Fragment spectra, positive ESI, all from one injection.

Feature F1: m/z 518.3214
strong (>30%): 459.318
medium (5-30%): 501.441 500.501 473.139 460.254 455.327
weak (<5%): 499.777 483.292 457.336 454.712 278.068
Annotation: Tentative composition C24H50NNaO7P+. Eluted at 1127 s.

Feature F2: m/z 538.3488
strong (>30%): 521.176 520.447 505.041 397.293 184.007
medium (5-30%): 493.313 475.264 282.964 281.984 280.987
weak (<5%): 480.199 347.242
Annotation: Tentative composition C26H53NO8P+. Some main peaks are unassigned, so the spectrum may be mixed. Eluted at 1131 s.

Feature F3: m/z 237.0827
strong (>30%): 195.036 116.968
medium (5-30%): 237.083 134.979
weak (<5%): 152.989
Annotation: Reads as calcium adduct ion (CaC8H21O3S+). Estimated probability 0.93. Eluted at 1138 s.

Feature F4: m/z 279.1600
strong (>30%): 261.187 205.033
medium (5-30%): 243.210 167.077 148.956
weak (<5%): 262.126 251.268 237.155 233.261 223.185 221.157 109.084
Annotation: The ion is C16H23O4+. A better scan would help confirm this. Some main peaks are unassigned, so the spectrum may be mixed. Eluted at 1144 s.

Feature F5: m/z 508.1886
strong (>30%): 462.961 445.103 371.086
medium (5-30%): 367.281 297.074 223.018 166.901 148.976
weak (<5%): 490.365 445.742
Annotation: Reads as siloxane background ion. A better scan would help confirm this. Estimated probability 0.93. Eluted at 1147 s.

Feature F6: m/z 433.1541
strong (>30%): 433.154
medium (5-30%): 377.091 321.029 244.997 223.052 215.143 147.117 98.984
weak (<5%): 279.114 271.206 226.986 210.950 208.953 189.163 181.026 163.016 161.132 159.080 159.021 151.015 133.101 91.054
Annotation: Precursor loses C4H8 to 377.091. Small ions: 161.132 C12H17+, 147.117 C11H15+. Eluted at 1148 s.

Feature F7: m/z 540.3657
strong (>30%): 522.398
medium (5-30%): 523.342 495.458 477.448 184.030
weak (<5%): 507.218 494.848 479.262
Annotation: The ion is C26H55NO8P+. A better scan would help confirm this. Some main peaks are unassigned, so the spectrum may be mixed. Eluted at 1151 s.

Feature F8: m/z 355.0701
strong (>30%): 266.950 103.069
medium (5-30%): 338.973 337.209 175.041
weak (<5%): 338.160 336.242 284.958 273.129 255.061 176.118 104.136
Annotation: Reads as siloxane background ion. A better scan would help confirm this. Estimated probability 0.93. Eluted at 1158 s.

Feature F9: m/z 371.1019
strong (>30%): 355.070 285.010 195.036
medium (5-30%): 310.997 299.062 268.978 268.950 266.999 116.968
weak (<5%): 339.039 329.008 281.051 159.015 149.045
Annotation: Reads as siloxane background ion. Estimated probability 0.95. Eluted at 1159 s.

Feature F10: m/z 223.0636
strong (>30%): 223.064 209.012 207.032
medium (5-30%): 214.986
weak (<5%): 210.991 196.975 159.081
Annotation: Reads as siloxane background ion. Estimated probability 0.95. Eluted at 1161 s.

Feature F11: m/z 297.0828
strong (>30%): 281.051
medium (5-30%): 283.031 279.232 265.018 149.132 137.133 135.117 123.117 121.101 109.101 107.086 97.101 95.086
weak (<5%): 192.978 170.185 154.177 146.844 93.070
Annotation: Reads as siloxane background ion. Estimated probability 0.95. Eluted at 1162 s.

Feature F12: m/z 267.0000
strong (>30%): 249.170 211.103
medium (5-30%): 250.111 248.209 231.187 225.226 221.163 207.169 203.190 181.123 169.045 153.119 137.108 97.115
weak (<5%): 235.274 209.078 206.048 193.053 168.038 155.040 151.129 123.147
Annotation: Reads as inorganic or metal-containing ion. A better scan would help confirm this. Estimated probability 0.72. Eluted at 1170 s.

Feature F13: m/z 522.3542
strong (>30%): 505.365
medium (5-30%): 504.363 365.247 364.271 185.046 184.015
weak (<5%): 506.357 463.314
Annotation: The ion is C26H53NO7P+. A better scan would help confirm this. Some main peaks are unassigned, so the spectrum may be mixed. Eluted at 1185 s.

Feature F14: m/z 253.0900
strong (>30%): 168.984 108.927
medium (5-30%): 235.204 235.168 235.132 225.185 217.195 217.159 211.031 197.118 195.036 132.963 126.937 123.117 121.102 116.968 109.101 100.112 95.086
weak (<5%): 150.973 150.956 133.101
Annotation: Small ions: 123.117 C9H15+, 121.102 C9H13+, 109.101 C8H13+, 95.086 C7H11+. Eluted at 1185 s.

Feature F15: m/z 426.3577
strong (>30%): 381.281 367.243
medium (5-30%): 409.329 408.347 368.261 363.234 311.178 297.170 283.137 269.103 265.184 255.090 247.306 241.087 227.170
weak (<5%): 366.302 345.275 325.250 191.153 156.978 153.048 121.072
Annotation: Tentative composition C25H48NO4+. Some main peaks are unassigned, so the spectrum may be mixed. Eluted at 1189 s.

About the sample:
Organism or sample type: Mus musculus
Acquired on: LTQ Orbitrap Velos
Run details: time: 7 days; material: lung; method: lipidomics LC-MS/MS positive mode, LTQ Orbitrap Velos
Dataset: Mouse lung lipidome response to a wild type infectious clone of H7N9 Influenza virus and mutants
